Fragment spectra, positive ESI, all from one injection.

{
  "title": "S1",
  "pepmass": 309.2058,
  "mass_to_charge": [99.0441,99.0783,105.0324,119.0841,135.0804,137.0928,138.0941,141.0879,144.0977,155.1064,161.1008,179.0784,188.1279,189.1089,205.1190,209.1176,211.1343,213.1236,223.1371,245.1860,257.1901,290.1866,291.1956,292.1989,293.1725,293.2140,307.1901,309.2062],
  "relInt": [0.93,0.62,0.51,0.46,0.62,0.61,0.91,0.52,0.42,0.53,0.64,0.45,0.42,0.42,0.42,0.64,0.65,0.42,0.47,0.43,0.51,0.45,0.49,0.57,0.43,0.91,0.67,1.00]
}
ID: Best ion formula, uncertain: C18H29O4+. Retention 247 s.

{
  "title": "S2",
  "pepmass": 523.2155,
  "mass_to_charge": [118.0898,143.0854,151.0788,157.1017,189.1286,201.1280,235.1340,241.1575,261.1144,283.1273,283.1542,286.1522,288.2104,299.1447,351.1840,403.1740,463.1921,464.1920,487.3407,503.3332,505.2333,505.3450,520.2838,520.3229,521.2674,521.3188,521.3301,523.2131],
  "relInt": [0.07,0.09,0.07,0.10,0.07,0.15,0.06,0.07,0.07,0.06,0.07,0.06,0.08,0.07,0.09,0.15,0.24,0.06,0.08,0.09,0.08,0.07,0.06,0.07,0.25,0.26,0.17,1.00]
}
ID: Losses from the precursor: C2H4O2 to 463.1921. Fragments with one fitting formula: 157.1017 C12H13+, 143.0854 C11H11+. Formula: undetermined. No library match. Retention 273 s.

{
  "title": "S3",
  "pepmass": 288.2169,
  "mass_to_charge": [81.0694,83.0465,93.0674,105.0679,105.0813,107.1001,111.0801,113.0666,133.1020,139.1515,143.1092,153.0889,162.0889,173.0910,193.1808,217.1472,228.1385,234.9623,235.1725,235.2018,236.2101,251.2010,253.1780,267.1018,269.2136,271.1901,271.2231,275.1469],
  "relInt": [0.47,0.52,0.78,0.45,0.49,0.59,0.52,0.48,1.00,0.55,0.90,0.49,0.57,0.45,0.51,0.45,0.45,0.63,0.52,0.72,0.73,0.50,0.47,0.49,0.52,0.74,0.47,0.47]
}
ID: Best ion formula, uncertain: C15H30NO4+. Much of the strong signal is not assigned to this ion. Retention 273 s.

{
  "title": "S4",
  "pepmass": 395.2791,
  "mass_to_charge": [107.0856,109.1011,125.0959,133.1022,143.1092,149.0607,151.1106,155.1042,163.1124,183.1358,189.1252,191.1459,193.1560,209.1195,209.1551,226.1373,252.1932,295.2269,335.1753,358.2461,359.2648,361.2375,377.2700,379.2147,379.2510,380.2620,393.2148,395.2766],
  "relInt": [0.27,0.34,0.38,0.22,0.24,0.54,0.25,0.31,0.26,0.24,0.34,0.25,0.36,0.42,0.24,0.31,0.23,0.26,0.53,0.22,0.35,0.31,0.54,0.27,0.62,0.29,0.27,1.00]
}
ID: Best ion formula, uncertain: C23H39O5+. Retention 284 s.

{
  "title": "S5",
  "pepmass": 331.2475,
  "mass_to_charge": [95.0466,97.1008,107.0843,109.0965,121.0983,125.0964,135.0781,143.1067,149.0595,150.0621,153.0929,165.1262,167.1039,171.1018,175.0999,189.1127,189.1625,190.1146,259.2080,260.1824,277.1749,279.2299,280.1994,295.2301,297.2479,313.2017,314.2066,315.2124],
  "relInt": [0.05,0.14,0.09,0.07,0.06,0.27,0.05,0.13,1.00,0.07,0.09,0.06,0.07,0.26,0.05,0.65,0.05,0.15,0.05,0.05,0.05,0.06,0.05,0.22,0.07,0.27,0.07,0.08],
  "label": ["","C7H13+","","","","C8H13O+","","C8H15O2+ loss of C10H20O3","C9H9O2+ loss of C9H26O3","","","","","C9H15O3+ loss of C9H20O2","","C9H17O4+ loss of C9H18O","","","","","","","","","","","",""]
}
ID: Best ion formula, uncertain: C18H35O5+. (p = 0.68). Retention 287 s.

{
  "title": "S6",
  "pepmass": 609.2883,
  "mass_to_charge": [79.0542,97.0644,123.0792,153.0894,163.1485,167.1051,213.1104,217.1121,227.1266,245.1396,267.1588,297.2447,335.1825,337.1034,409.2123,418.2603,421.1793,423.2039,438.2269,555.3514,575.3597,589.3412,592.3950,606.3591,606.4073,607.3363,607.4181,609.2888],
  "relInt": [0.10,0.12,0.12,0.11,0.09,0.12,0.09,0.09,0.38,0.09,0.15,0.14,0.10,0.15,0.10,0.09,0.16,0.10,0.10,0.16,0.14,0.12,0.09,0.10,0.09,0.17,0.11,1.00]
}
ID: Fragments with one fitting formula: 163.1485 C12H19+, 79.0542 C6H7+. Formula: undetermined. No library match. Retention 301 s.

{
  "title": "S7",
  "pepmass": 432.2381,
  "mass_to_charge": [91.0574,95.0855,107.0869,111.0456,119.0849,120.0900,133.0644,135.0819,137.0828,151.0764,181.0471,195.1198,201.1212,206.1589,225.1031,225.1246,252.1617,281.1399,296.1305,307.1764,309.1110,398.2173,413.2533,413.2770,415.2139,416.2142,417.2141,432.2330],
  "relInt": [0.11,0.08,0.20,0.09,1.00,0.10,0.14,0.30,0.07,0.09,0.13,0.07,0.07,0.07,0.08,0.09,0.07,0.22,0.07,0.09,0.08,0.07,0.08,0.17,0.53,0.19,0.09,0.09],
  "label": ["","C7H11+","","","C9H11+","","C9H9O+","","","","","","","","","","","C15H21O5+ loss of C9H13NO","","","","","","","C24H31O6+ loss of NH3","","","precursor"]
}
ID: Best ion formula, uncertain: C24H34NO6+. (p = 0.86). Retention 317 s.

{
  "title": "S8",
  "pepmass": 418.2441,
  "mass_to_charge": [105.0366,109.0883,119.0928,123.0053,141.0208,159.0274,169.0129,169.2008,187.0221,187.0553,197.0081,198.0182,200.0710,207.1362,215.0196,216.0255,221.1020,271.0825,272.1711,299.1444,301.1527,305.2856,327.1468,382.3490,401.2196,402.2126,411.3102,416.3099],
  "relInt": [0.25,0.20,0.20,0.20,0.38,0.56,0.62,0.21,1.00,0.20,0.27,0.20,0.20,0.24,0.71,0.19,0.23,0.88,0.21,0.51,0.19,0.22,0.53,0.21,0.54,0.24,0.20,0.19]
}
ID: Ion formula C20H36NO8+; adduct and structure open. A better scan would help confirm this. Retention 382 s.

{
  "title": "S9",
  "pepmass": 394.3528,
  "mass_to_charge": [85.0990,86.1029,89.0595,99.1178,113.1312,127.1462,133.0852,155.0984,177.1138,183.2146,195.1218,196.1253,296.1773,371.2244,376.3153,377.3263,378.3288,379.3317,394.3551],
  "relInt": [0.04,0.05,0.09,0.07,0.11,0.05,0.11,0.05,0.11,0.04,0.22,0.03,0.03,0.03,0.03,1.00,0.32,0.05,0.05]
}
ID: Losses from the precursor: NH3 to 377.3263. Fragments with one fitting formula: 99.1178 C7H15+, 89.0595 C4H9O2+. Formula: undetermined. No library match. Retention 399 s.

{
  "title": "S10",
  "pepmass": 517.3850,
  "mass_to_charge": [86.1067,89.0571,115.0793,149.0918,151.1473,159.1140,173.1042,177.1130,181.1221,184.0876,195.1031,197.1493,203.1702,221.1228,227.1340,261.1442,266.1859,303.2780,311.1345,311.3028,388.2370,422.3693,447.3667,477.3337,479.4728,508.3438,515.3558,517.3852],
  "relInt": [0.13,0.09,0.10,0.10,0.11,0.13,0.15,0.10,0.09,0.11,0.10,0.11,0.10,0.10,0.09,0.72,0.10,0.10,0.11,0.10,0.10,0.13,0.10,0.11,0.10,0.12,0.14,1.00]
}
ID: Fragments with one fitting formula: 151.1473 C11H19+, 149.0918 C5H13N2O3+. Formula: undetermined. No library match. Retention 518 s.

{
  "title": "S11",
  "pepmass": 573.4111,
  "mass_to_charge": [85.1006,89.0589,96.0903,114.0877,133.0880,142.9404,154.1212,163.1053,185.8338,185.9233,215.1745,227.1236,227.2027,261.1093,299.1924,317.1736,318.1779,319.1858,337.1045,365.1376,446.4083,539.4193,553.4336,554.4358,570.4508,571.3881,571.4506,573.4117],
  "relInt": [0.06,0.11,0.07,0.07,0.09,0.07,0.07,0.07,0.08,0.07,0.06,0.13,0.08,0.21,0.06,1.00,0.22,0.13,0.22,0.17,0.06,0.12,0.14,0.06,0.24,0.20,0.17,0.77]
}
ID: Fragments with one fitting formula: 89.0589 C4H9O2+, 85.1006 C6H13+. Formula: undetermined. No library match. Retention 530 s.

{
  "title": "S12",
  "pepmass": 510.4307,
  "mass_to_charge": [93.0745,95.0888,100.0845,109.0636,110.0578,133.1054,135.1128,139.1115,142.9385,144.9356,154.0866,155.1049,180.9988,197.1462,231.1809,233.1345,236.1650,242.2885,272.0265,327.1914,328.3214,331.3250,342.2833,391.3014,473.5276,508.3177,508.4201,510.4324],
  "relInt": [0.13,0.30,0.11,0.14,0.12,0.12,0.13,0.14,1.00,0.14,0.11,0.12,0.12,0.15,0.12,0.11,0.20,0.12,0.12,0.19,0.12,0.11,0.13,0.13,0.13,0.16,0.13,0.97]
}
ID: Fragments with one fitting formula: 154.0866 C8H12NO2+, 135.1128 C5H15N2O2+. Formula: undetermined. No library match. Retention 545 s.

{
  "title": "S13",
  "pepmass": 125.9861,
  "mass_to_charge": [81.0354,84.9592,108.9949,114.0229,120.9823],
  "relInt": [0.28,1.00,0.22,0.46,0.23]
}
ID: Likely inorganic or metal-containing ion. A better scan would help confirm this. (p = 0.66). Retention 600 s.

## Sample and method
Organism: Homo sapiens
MS platform: maXis
Study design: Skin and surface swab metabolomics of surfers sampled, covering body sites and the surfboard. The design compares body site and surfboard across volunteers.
Preparation in this study: Swabs of body sites and surfboard extracted; C18 reversed-phase LC-MS in positive mode on a maXis QTOF.
Material: skin swab: Eye
Method: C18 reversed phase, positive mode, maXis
Title: Surferbiome Ireland
Keywords: surfer, american gut
Repository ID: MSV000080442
